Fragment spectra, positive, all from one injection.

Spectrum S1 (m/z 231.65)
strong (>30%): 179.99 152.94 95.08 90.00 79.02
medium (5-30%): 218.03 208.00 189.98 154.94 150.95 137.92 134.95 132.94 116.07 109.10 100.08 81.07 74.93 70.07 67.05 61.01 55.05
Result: Likely inorganic or metal-containing ion. This scan alone may not settle the call. tR 31.1 min.

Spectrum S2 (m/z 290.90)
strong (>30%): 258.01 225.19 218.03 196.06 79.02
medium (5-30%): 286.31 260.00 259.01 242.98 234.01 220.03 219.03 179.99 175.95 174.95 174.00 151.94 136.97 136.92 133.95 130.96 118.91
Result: Likely inorganic or metal-containing ion. This scan alone may not settle the call. tR 31.1 min.

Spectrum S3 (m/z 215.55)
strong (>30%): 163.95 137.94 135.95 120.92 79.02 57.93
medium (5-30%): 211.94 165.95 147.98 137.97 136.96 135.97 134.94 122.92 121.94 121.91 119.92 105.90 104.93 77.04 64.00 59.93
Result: Likely inorganic or metal-containing ion. tR 31.1 min.

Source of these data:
Source: Brachypodium distachyon
MS platform: TripleTOF 6600
Study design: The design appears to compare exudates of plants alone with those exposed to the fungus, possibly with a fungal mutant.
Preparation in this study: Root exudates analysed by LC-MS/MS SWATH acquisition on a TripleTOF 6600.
Material: root exudate
Method: LC-MS/MS SWATH, TripleTOF 6600
Title: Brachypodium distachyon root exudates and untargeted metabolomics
Keywords: Untargeted metabolomics
